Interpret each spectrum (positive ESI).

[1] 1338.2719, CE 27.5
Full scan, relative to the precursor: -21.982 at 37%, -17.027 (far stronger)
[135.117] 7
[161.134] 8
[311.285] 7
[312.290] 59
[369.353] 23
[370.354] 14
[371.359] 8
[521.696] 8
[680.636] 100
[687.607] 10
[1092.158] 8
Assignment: Low-mass fragments fit 161.134 C12H17+, 135.117 C10H15+. Eluted at 21.9 min.

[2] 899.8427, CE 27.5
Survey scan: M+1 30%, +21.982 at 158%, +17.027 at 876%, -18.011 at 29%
[67.055] 15 (C5H7+)
[69.070] 19 (C5H9+)
[71.086] 100 (C5H11+)
[81.070] 28 (C6H9+)
[83.086] 35 (C6H11+)
[85.101] 99 (C6H13+)
[91.949] 24
[91.955] 16
[95.086] 28 (C7H11+)
[97.102] 28 (C7H13+)
[109.102] 21 (C8H13+)
[111.117] 14 (C8H15+)
[123.117] 15 (C9H15+)
[127.149] 9 (C9H19+)
[135.118] 12 (C10H15+)
[139.088] 12
[161.134] 11 (C12H17+)
[258.188] 12
[474.925] 10
[601.516] 16
Assignment: Ion formula probably C59H111O5+. This ion alone may not settle the call. Eluted at 21.9 min.

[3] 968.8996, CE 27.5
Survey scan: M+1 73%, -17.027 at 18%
[67.055] 16 (C5H7+)
[69.070] 47 (C5H9+)
[71.086] 32 (C5H11+)
[81.070] 53 (C6H9+)
[83.086] 61 (C6H11+)
[85.102] 22 (C6H13+)
[91.953] 14
[95.086] 39 (C7H11+)
[97.102] 100 (C7H13+)
[109.102] 33 (C8H13+)
[111.117] 42 (C8H15+)
[121.102] 15 (C9H13+)
[135.117] 22 (C10H15+)
[147.117] 28 (C11H15+)
[149.133] 21 (C11H17+)
[161.133] 18 (C12H17+)
[175.148] 23 (C13H19+)
[237.294] 14
[278.303] 14
[305.204] 16
[369.353] 24 (C27H45+)
[476.866] 15
[599.502] 18 (C39H67O4+)
[671.624] 21 (C44H81NO3+•)
Assignment: Ion formula probably C63H118NO5+. This ion alone may not settle the call. Eluted at 21.9 min.

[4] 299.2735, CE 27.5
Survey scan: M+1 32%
[51.039] 1
[57.070] 3 (C4H9+)
[67.055] 2 (C5H7+)
[69.070] 1 (C5H9+)
[81.070] 6 (C6H9+)
[83.086] 2 (C6H11+)
[91.953] 10
[93.070] 2 (C7H9+)
[95.086] 8 (C7H11+)
[105.070] 3 (C8H9+)
[107.086] 4 (C8H11+)
[109.102] 5 (C8H13+)
[119.086] 3 (C9H11+)
[121.102] 4 (C9H13+)
[123.118] 3 (C9H15+)
[131.086] 3 (C10H11+)
[133.101] 3 (C10H13+)
[135.118] 5 (C10H15+)
[145.102] 6 (C11H13+)
[147.118] 7 (C11H15+)
[149.133] 4 (C11H17+)
[159.118] 6 (C12H15+)
[161.133] 3 (C12H17+)
[167.836] 2
[173.133] 8 (C13H17+)
[175.149] 4 (C13H19+)
[187.149] 5 (C14H19+)
[189.164] 4 (C14H21+)
[201.164] 4 (C15H21+)
[203.181] 5 (C15H23+)
[215.180] 5 (C16H23+)
[217.197] 3 (C16H25+)
[229.196] 2 (C17H25+)
[243.210] 4 (C18H27+)
[299.274] 100 (C22H35+ precursor)
Assignment: Ion formula C22H35+; adduct and structure open. Eluted at 21.9 min.

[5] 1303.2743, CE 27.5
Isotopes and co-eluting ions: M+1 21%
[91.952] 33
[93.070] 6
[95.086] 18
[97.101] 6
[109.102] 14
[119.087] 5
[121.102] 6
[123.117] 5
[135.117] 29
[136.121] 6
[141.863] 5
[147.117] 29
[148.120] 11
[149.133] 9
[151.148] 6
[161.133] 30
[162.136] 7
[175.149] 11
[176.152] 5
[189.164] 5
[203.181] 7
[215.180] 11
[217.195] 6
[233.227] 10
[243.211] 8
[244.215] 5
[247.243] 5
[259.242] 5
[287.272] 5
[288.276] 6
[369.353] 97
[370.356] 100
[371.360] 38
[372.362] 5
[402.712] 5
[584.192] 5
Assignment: Low-mass fragments fit 161.133 C12H17+, 149.133 C11H17+, 147.117 C11H15+, 135.117 C10H15+, 121.102 C9H13+, 109.102 C8H13+, 97.101 C7H13+, 95.086 C7H11+, 93.070 C7H9+. Eluted at 22.0 min.

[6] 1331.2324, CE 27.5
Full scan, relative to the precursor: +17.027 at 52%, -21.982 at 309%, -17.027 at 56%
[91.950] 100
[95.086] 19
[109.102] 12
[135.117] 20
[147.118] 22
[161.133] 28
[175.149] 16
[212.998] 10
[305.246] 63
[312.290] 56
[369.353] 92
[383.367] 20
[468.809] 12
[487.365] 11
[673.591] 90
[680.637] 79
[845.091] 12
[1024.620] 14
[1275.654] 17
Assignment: Low-mass fragments fit 161.133 C12H17+, 147.118 C11H15+, 135.117 C10H15+, 109.102 C8H13+, 95.086 C7H11+. Eluted at 22.0 min.

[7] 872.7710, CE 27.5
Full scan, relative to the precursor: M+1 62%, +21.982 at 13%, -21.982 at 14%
[67.054] 33 (C5H7+)
[81.070] 37 (C6H9+)
[91.949] 100
[95.086] 63 (C7H11+)
[232.733] 36
[264.753] 36
[344.823] 39
[438.363] 38
[575.507] 86 (C37H67O4+)
[656.577] 42 (C43H76O4+•)
Assignment: Ion formula probably C55H102NO6+. Class: Glycerolipids. Eluted at 22.1 min.

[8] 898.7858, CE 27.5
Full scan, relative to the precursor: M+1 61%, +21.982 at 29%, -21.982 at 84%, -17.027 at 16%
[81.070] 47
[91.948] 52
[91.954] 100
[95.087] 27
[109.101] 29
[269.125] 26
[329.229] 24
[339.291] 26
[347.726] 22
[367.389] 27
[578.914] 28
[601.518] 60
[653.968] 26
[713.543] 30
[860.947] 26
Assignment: Ion formula probably C57H104NO6+. Much of the strong signal is not assigned to this ion. Eluted at 22.1 min.

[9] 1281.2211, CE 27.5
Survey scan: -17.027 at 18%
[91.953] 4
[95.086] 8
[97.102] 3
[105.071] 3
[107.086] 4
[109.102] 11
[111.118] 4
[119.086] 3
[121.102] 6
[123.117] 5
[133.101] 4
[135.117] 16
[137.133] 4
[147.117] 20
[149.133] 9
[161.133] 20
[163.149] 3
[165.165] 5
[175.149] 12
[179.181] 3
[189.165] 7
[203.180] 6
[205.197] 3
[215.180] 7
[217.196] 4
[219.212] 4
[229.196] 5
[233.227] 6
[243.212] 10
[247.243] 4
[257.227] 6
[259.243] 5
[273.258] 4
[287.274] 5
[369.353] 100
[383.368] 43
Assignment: Low-mass fragments fit 161.133 C12H17+, 149.133 C11H17+, 147.117 C11H15+, 135.117 C10H15+, 123.117 C9H15+, 121.102 C9H13+, 109.102 C8H13+, 95.086 C7H11+. Eluted at 22.1 min.

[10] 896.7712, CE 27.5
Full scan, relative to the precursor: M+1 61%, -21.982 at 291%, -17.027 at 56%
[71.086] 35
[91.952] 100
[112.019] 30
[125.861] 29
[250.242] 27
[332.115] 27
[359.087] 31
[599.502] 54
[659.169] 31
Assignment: Ion formula C57H102NO6+; adduct and structure open. Eluted at 22.1 min.

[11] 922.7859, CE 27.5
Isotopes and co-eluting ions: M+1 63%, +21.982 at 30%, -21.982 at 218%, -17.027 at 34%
[67.055] 16 (C5H7+)
[69.070] 26 (C5H9+)
[71.086] 64 (C5H11+)
[81.070] 50 (C6H9+)
[83.086] 30 (C6H11+)
[85.102] 39 (C6H13+)
[91.948] 30
[91.954] 75
[95.086] 74 (C7H11+)
[97.102] 48 (C7H13+)
[107.981] 13
[109.102] 39 (C8H13+)
[123.117] 27 (C9H15+)
[126.952] 16
[175.165] 16
[183.102] 15 (C10H15O3+)
[239.238] 23 (C16H31O+)
[523.475] 36 (C33H63O4+)
[537.490] 34 (C34H65O4+)
[553.591] 18 (C37H77O2+)
[621.591] 37
[649.614] 100 (C42H81O4+)
[663.630] 38 (C43H83O4+)
[677.646] 32 (C44H85O4+)
Assignment: Ion formula probably C59H104NO6+. Eluted at 22.1 min.

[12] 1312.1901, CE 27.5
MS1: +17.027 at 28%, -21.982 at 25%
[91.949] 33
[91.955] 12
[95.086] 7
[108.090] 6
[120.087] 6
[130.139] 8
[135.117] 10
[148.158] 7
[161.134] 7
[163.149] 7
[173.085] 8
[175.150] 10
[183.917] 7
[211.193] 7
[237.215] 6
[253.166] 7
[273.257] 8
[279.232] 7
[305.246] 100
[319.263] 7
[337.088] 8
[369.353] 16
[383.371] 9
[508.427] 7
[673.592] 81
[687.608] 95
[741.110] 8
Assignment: Low-mass fragments fit 163.149 C12H19+, 161.134 C12H17+, 135.117 C10H15+, 95.086 C7H11+. Eluted at 22.1 min.

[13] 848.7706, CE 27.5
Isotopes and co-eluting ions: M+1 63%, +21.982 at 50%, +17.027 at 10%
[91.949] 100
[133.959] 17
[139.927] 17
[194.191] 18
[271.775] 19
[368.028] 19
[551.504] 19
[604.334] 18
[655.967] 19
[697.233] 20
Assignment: Ion formula probably C53H102NO6+. Much of the strong signal is not assigned to this ion. Eluted at 22.1 min.

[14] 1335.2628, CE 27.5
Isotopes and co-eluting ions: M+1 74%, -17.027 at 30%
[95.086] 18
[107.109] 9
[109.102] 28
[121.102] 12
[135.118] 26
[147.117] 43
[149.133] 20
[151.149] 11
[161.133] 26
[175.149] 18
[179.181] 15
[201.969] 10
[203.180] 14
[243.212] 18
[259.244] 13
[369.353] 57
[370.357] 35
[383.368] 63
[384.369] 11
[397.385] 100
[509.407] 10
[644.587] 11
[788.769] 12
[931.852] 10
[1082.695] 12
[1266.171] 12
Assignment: Low-mass fragments fit 161.133 C12H17+, 151.149 C11H19+, 149.133 C11H17+, 147.117 C11H15+, 135.118 C10H15+, 121.102 C9H13+, 109.102 C8H13+, 95.086 C7H11+. Eluted at 22.1 min.

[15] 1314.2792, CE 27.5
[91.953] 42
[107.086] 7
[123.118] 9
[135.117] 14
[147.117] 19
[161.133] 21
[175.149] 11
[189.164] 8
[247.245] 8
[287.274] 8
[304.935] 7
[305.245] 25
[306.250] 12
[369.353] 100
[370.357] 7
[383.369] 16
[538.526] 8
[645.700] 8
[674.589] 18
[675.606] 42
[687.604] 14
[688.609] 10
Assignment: Low-mass fragments fit 161.133 C12H17+, 147.117 C11H15+, 135.117 C10H15+, 123.118 C9H15+, 107.086 C8H11+. The spectrum may be mixed. Eluted at 22.1 min.

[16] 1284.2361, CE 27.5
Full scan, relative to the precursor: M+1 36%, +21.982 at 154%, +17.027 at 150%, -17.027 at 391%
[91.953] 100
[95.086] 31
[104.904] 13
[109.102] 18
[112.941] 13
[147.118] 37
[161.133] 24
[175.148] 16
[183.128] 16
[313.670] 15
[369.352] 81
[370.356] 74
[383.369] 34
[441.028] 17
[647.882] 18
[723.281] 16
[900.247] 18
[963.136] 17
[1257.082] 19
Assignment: Low-mass fragments fit 161.133 C12H17+, 147.118 C11H15+, 109.102 C8H13+, 95.086 C7H11+. Eluted at 22.1 min.

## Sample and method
Organism or sample type: Mus musculus
Acquired on: Thermo Q Exactive Orbitrap
Medium: control diet
Treatment: dimethyl fumarate
Material: blood plasma
Run details: sample source: Plasma; diet: ctrl; chromatography: Reversed phase; Thermo Acclaim C30 (150 x 2.1mm,3um)
Project: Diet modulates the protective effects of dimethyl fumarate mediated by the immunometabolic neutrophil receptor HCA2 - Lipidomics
